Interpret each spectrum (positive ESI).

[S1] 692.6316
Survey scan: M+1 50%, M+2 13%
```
397.382   999 C29H49+
395.367   695 C29H47+
297.256   205 C22H33+
161.133   186 C12H17+
147.120   159
257.226   135 C19H29+
175.148   131 C13H19+
161.124   126
398.376   115 C28H48N+
159.118   111 C12H15+
135.115   109 C10H15+
189.165   107 C14H21+
396.372   103
398.394   98
```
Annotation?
[M+NH4]+ of C47H78O2; a weak lead is CCCCCC=CCC=CCC=CCCCCC(=O)OC1CCC2(C)C(=CCC3C2CCC2(C)C(C(C)CCC(CC)C(C)C)CCC32)C1 or something close to it. Class: Steroids and steroid derivatives. (p = 0.55). RT = 9.0 min Energy setting: 20.
Structure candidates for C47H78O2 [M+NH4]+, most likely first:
  CCCCCC=CCC=CCC=CCCCCC(=O)OC1CCC2(C)C(=CCC3C2CCC2(C)C(C(C)CCC(CC)C(C)C)CCC32)C1, p=0.55
  CCCCCCCCCC=CC=CCCCCCC(=O)OC1CCC2(C)C(=CCC3C2CCC2(C)C(C(C)C=CC(C)C(C)C)CCC32)C1, p=0.07
  none of these, p=0.38

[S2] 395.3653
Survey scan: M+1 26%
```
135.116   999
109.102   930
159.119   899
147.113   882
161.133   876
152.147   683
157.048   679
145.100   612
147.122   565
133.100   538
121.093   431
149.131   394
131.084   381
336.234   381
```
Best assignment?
Ion formula probably C29H47+. Possibly formed in the source. Much of the strong signal is not assigned to this ion. RT = 9.0 min Energy setting: 20.

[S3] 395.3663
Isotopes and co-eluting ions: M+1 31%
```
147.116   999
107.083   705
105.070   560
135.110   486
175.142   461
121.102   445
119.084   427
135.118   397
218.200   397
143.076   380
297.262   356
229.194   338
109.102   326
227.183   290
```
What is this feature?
Ion formula probably C29H47+. Possibly formed in the source. Much of the strong signal is not assigned to this ion. RT = 9.0 min Energy setting: 20.

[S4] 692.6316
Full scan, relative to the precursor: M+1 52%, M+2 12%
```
397.383   999 C29H49+
395.367   832 C29H47+
147.117   331 C11H15+
297.252   211
161.132   196 C12H17+
396.373   195
398.379   175 C28H48N+
297.263   142
135.116   131 C10H15+
175.148   124 C13H19+
109.102   120 C8H13+
257.231   104
283.226   99
255.211   94 C19H27+
```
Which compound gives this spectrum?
C47H82NO2+; most likely C47H78O2 as [M+NH4]+. No structure assigned. A better scan would help confirm this. (p = 0.78). RT = 9.0 min Energy setting: 20.
Structure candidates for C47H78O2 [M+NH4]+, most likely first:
  CCCCCC=CCC=CCC=CCCCCC(=O)OC1CCC2(C)C(=CCC3C2CCC2(C)C(C(C)CCC(CC)C(C)C)CCC32)C1, p=0.11
  CCCCCCCCCC=CC=CCCCCCC(=O)OC1CCC2(C)C(=CCC3C2CCC2(C)C(C(C)C=CC(C)C(C)C)CCC32)C1, p=0.06
  CCC=CCC=CCC=CCCCCCCCCC(=O)OC1CCC2(C)C(=CCC3C2CCC2(C)C(C(C)CCC(C)C(C)C)CCC32)C1, p=0.05
  none of these, p=0.78

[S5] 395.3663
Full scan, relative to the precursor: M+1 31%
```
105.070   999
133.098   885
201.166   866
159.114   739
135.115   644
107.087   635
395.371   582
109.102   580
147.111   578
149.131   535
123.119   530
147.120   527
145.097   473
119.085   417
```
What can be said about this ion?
Ion formula probably C29H47+. Possibly formed in the source. Much of the strong signal is not assigned to this ion. RT = 9.0 min Energy setting: 20.

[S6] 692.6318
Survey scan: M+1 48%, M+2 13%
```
395.366   999 C29H47+
397.381   996 C29H49+
396.374   395
203.180   358 C15H23+
398.386   305
161.134   304
297.260   292 C22H33+
175.143   220
159.119   199
135.119   199 C10H15+
147.122   184
137.135   182
163.151   182
149.132   173 C11H17+
```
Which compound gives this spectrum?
Likely SE 29:2/18:2, CCCCCC=CCC=CCCCCCCCC(=O)OC1CCC2(C)C(=CCC3C2CCC2(C)C(C(C)C=CC(CC)C(C)C)CCC32)C1 or a close isomer (C47H78O2, [M+NH4]+). Class: Steroids and steroid derivatives. (p = 0.75). RT = 9.0 min Energy setting: 20.

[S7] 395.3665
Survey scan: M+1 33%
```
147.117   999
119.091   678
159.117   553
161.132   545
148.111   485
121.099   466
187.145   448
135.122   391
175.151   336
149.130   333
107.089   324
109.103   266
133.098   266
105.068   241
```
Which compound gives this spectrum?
The ion is C29H47+. Possibly formed in the source. Much of the strong signal is not assigned to this ion. RT = 9.0 min Energy setting: 20.

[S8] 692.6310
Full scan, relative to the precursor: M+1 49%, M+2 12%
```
395.366   999 C29H47+
397.377   611
396.368   288
398.393   283
161.133   278 C12H17+
147.112   220
297.258   179 C22H33+
109.102   173 C8H13+
285.247   166
397.400   151 C26H53O2+
203.184   139
121.102   126 C9H13+
398.372   125
255.219   123
```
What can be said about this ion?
Likely SE 29:2/18:2, CCCCCC=CCC=CCCCCCCCC(=O)OC1CCC2(C)C(=CCC3C2CCC2(C)C(C(C)C=CC(CC)C(C)C)CCC32)C1 or a close isomer (C47H78O2, [M+NH4]+). Class: Steroids and steroid derivatives. (p = 0.75). RT = 9.0 min Energy setting: 20.

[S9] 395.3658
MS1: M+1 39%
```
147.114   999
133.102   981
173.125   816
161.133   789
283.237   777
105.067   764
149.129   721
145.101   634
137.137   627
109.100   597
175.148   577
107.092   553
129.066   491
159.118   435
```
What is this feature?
The ion is C29H47+. Possibly formed in the source. Much of the strong signal is not assigned to this ion. RT = 9.0 min Energy setting: 20.

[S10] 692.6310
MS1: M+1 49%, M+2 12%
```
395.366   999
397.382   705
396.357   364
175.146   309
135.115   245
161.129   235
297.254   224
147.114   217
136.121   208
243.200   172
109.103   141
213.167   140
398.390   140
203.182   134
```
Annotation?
Probably CE 20:3, C47H78O2, as [M+NH4]+. Much of the strong signal is not assigned to this ion. RT = 9.0 min Energy setting: 20.

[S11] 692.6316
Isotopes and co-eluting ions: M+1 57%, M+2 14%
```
397.375   999
395.353   873
398.371   770
395.375   605
297.262   366
147.116   317 C11H15+
242.202   234
161.138   203
297.246   154
257.225   149 C19H29+
163.147   136 C12H19+
175.146   136 C13H19+
149.130   135
135.120   135
```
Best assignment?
The ion is C47H82NO2+. Class: Steroids and steroid derivatives. A better scan would help confirm this. (p = 0.97). RT = 9.0 min Energy setting: 20.

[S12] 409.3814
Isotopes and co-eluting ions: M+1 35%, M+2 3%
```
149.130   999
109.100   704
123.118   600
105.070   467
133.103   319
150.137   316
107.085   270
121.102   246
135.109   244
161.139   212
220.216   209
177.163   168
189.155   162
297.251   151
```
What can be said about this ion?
Ion formula probably C30H49+. Much of the strong signal is not assigned to this ion. RT = 9.0 min Energy setting: 20.

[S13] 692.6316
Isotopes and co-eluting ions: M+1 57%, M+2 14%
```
395.362   999
397.384   569 C29H49+
161.133   312 C12H17+
175.152   301
297.257   205 C22H33+
149.127   177
173.132   176 C13H17+
396.375   161
147.118   158 C11H15+
396.304   157
175.143   154
214.173   147
398.363   136
177.159   122
```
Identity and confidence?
Ion formula probably C47H82NO2+. Class: Steroids and steroid derivatives. (p = 0.83). RT = 9.0 min Energy setting: 20.

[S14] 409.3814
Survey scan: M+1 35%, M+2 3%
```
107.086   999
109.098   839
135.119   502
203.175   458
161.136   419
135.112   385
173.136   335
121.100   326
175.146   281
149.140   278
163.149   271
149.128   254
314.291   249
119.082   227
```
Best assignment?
Ion formula probably C30H49+. Much of the strong signal is not assigned to this ion. RT = 9.0 min Energy setting: 20.

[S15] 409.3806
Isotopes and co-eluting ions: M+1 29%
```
109.103   999 C8H13+
201.160   905
121.101   893 C9H13+
123.119   696
149.132   586 C11H17+
119.086   413 C9H11+
163.140   361
175.147   287 C13H19+
135.116   262 C10H15+
135.123   234
131.087   229
189.165   229 C14H21+
231.205   229
107.086   225 C8H11+
```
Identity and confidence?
Ion formula probably C30H49+. (p = 0.59). RT = 9.0 min Energy setting: 20.

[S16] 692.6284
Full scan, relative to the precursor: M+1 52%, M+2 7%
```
396.370   999
395.373   859
119.078   634
397.394   617
297.268   502
397.375   442
398.364   428
135.114   407
161.133   403 C12H17+
201.165   320 C15H21+
131.083   290
151.135   285
147.115   266 C11H15+
395.349   231
```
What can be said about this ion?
The ion is C47H82NO2+. Class: Steroids and steroid derivatives. A better scan would help confirm this. (p = 0.92). RT = 9.0 min Energy setting: 20.

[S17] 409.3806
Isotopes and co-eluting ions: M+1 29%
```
121.100   999 C9H13+
109.101   908 C8H13+
107.085   610 C8H11+
122.103   546
149.132   530 C11H17+
135.118   483 C10H15+
189.142   332
163.150   267 C12H19+
147.116   244 C11H15+
133.105   232
145.103   231 C11H13+
110.103   220
123.108   205
188.152   197
```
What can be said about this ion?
Ion formula probably C30H49+. (p = 0.59). RT = 9.1 min Energy setting: 20.

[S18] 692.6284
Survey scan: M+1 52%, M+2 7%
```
397.392   999
395.372   776
297.258   517 C22H33+
395.354   431
216.180   265
135.110   253
147.117   239 C11H15+
109.103   190 C8H13+
161.140   170
203.175   167
312.271   154 C22H34N+
397.363   147
175.142   130
121.097   121
```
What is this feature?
The ion is C47H82NO2+. Class: Steroids and steroid derivatives. A better scan would help confirm this. (p = 0.96). RT = 9.1 min Energy setting: 20.

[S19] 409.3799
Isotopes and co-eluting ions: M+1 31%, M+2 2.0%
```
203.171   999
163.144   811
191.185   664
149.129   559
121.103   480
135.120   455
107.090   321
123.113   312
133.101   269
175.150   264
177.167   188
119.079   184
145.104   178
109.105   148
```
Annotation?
Ion formula probably C30H49+. A better scan would help confirm this. Much of the strong signal is not assigned to this ion. RT = 9.1 min Energy setting: 20.

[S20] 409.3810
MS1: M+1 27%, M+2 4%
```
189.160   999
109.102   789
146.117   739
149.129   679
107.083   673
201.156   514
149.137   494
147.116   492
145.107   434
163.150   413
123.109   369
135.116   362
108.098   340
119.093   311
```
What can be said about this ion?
Ion formula probably C30H49+. A better scan would help confirm this. Much of the strong signal is not assigned to this ion. RT = 9.1 min Energy setting: 20.

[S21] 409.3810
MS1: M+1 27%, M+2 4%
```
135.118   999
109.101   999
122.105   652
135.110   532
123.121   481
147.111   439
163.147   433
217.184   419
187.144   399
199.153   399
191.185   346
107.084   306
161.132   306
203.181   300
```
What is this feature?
Ion formula probably C30H49+. Much of the strong signal is not assigned to this ion. RT = 9.1 min Energy setting: 20.

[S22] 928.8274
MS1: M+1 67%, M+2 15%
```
631.563   999 C41H75O4+
599.498   444 C39H67O4+
632.578   429 C37H78NO6+
928.829   329 C59H110NO6+ precursor
600.503   299 C38H66NO4+
632.546   133
633.579   104
911.804   102 C59H107O6+ (NH3 lost)
599.467   93
912.803   57 C58H106NO6+ (CH4 lost)
263.236   46 C18H31O+
599.683   45
601.521   42 C39H69O4+
139.109   37
```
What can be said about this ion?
The ion is C59H110NO6+. Class: Glycerolipids. A better scan would help confirm this. (p = 0.93). RT = 9.1 min Energy setting: 20.

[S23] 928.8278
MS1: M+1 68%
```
631.562   999 C41H75O4+
599.504   735 C39H67O4+
600.505   240
632.550   228
632.580   173 C37H78NO6+
633.573   138
911.803   130 C59H107O6+ (NH3 lost)
263.244   87
912.789   86
451.379   76 C28H51O4+
263.225   53
137.132   43 C10H17+
601.508   42
632.613   35
```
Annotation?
The ion is C59H110NO6+. Class: Glycerolipids. A better scan would help confirm this. (p = 0.97). RT = 9.1 min Energy setting: 20.

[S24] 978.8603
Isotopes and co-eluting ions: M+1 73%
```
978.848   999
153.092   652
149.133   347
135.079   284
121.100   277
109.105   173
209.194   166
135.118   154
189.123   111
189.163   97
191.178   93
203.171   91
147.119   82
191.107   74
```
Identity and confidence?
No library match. Formula: undetermined. Small ions: 135.118 C10H15+. RT = 9.1 min Energy setting: 20.

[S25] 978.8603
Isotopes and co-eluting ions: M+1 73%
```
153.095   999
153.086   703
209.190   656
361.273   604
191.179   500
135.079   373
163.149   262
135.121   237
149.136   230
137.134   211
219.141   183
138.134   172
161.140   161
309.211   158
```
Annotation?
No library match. Formula: undetermined. Small ions: 163.149 C12H19+, 161.140 C6H17N4O+, 137.134 C10H17+. RT = 9.1 min Energy setting: 20.

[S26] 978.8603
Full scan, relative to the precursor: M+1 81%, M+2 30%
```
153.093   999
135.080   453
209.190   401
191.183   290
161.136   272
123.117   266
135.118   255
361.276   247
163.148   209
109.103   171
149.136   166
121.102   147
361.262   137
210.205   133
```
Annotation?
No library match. Formula: undetermined. Small ions: 135.118 C10H15+, 121.102 C9H13+. RT = 9.1 min Energy setting: 20.

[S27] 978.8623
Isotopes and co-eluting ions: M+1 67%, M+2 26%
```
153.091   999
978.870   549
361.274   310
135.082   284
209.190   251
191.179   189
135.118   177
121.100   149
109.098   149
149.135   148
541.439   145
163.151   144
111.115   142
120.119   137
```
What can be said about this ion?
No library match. Formula: undetermined. Small ions: 135.118 C10H15+, 111.115 C8H15+. RT = 9.1 min Energy setting: 20.

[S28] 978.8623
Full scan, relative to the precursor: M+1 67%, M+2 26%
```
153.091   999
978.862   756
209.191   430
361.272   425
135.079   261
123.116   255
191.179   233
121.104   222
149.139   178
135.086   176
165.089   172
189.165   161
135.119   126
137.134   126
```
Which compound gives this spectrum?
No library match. Formula: undetermined. Small ions: 149.139 C5H17N4O+. RT = 9.1 min Energy setting: 20.

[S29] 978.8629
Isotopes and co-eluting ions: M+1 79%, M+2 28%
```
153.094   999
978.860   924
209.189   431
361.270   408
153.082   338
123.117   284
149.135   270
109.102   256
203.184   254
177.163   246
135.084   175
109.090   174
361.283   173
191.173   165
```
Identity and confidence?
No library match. Formula: undetermined. Small ions: 123.117 C9H15+, 109.102 C8H13+. RT = 9.2 min Energy setting: 20.

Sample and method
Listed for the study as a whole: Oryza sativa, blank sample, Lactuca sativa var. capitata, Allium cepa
Mass spectrometer: Waters Xevo G2 Q-Tof
Sample: tissue: leaf, stem; growth med: soil (promix and vermiculite); organism: Allium cepa; cultivar: Fresh red
Project: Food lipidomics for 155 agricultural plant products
